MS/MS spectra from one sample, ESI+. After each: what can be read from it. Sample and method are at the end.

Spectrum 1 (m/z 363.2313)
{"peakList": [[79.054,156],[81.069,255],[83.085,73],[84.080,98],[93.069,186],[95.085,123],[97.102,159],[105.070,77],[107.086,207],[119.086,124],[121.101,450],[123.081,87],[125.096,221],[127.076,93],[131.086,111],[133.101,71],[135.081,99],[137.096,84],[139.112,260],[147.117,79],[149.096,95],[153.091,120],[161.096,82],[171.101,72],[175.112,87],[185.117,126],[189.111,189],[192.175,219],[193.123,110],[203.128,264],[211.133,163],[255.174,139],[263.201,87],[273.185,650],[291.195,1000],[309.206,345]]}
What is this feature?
Fragments with one fitting formula: 147.117 C11H15+, 135.081 C9H11O+, 133.101 C10H13+, 131.086 C10H11+, 127.076 C7H11O2+, 125.096 C8H13O+, 123.081 C8H11O+, 121.101 C9H13+, 119.086 C9H11+, 107.086 C8H11+, 105.070 C8H9+, 97.102 C7H13+, 95.085 C7H11+, 93.069 C7H9+, 84.080 C5H10N+, 83.085 C6H11+, 81.069 C6H9+, 79.054 C6H7+. Candidate ion formulas, none certain: C18H36O5P+, score 0.23. tR 5.1 min.

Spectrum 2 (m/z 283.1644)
{"peakList": [[79.055,231,"C6H7+"],[80.050,109,"C5H6N+"],[81.071,156,"C6H9+"],[86.097,123,"C5H12N+"],[93.071,151,"C7H9+"],[95.086,150,"C7H11+"],[99.081,164,"C6H11O+"],[105.070,160,"C8H9+"],[106.066,367,"C7H8N+"],[107.050,124,"C7H7O+"],[107.086,135,"C8H11+"],[108.045,115,"C6H6NO+"],[108.081,618,"C7H10N+"],[109.065,122,"C7H9O+"],[119.086,113,"C9H11+"],[121.101,148,"C9H13+"],[123.081,274,"C8H11O+"],[124.076,712,"C7H10NO+"],[131.086,135,"C10H11+"],[135.117,113,"C10H15+"],[141.128,192,"C9H17O+"],[145.101,139,"C11H13+"],[149.096,145,"C10H13O+"],[151.076,542,"C9H11O2+"],[163.112,136,"C11H15O+"],[169.086,912,"C9H13O3+"],[176.144,234,"C12H18N+"],[193.134,249,"C11H17N2O+ loss of C3H6O3"],[201.164,133],[219.149,174,"C13H19N2O+ loss of CH2O2 + H2O"],[219.174,113],[229.159,121],[237.161,1000,"C13H21N2O2+ loss of CH2O2"],[247.169,404],[251.126,122],[265.180,260]]}
Which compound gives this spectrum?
Best ion formula, uncertain: C14H23N2O4+. Confidence 0.78. tR 5.2 min.

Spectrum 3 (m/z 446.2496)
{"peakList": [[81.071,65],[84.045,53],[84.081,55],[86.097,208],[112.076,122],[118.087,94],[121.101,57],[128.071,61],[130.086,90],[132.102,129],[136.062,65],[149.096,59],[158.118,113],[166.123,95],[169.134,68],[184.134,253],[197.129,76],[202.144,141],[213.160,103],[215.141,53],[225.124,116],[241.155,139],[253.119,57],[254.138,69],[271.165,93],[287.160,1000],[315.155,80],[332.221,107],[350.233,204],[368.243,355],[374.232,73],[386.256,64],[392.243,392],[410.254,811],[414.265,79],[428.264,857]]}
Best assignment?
Fragments with one fitting formula: 169.134 C9H17N2O+, 149.096 C10H13O+, 132.102 C6H14NO2+, 130.086 C6H12NO2+, 121.101 C9H13+, 118.087 C5H12NO2+, 112.076 C6H10NO+, 86.097 C5H12N+, 84.081 C5H10N+, 84.045 C4H6NO+, 81.071 C6H9+. Often a marker: 86.097 (leucine or isoleucine immonium); isomers are possible. tR 5.4 min.

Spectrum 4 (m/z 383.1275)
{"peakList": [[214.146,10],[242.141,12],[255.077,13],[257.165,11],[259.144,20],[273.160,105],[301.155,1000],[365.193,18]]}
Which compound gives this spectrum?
Candidate ion formulas, none certain: C17H23N2O6S+, score 0.73. The first would be C17H22N2O6S as [M+H]+. Assuming C17H23N2O6S+: assigned ions: 301.155 C17H21N2O3+, 273.160 C16H21N2O2+. tR 5.4 min.

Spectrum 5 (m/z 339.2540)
{"peakList": [[79.055,66,"C6H7+"],[81.071,356,"C6H9+"],[83.050,113,"C5H7O+"],[85.065,83,"C5H9O+"],[91.055,88,"C7H7+"],[93.071,231,"C7H9+"],[95.050,141,"C6H7O+"],[95.086,330,"C7H11+"],[97.065,73,"C6H9O+"],[97.102,70,"C7H13+"],[105.070,89,"C8H9+"],[107.086,223,"C8H11+"],[109.065,107,"C7H9O+"],[109.102,233,"C8H13+"],[111.081,78,"C7H11O+"],[119.086,115,"C9H11+"],[121.102,176,"C9H13+"],[123.117,233,"C9H15+"],[133.101,140,"C10H13+"],[135.081,77,"C9H11O+"],[135.117,194,"C10H15+"],[137.096,103,"C9H13O+"],[137.133,156,"C10H17+"],[139.112,89,"C9H15O+"],[145.102,79,"C11H13+"],[147.117,132,"C11H15+"],[149.096,112,"C10H13O+"],[149.133,68,"C11H17+"],[159.118,68,"C12H15+"],[163.112,102,"C11H15O+"],[187.148,77],[285.149,218],[303.160,201],[303.237,361],[321.172,141],[321.254,1000]]}
Which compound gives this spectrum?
Composition C20H35O4+; not identified further. Confidence 0.99. tR 5.5 min.

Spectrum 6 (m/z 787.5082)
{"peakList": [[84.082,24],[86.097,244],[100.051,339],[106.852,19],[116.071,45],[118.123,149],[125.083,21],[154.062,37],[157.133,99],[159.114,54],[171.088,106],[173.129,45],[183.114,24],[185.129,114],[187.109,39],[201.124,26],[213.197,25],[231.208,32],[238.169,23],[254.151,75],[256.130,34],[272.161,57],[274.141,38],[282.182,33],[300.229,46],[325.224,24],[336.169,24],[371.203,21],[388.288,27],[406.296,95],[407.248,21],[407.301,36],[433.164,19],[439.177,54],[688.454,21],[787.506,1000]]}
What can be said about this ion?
Fragments with one fitting formula: 118.123 C6H16NO+, 116.071 C5H10NO2+, 86.097 C5H12N+, 84.082 C5H10N+. Often a marker: 86.097 (leucine or isoleucine immonium); isomers are possible. tR 5.6 min.

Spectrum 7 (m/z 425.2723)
{"peakList": [[81.071,19],[84.081,13],[89.060,15],[95.061,19],[95.086,14],[99.081,10],[113.071,118],[117.055,1000,"C5H9O3+"],[117.091,39],[175.097,29],[279.127,35],[297.137,14],[407.206,20],[407.253,11]]}
Annotation?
Ion C20H41O9+, likely [M+H]+ of C20H40O9; structure open. Confidence 0.72. tR 5.7 min.

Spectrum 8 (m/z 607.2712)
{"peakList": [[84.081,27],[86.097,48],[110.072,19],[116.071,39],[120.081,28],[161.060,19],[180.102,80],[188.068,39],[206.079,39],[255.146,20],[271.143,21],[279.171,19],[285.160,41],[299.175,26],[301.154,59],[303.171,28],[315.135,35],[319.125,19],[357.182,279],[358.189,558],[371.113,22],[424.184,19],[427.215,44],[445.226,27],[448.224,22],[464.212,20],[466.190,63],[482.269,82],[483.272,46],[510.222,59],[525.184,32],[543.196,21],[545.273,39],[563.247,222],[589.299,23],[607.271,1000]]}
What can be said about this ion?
Fragments with one fitting formula: 120.081 C8H10N+, 116.071 C5H10NO2+, 86.097 C5H12N+. tR 6.0 min.

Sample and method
Source: Mus musculus
Acquired on: Q Exactive
Study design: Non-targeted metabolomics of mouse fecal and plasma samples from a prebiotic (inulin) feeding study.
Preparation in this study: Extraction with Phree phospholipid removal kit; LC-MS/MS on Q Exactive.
Material: feces
Treatment: inulin prebiotic
Extract: Phree phospholipid removal kit
Project: Plasma and Fecal Samples
Tags: metabolomics, plasma
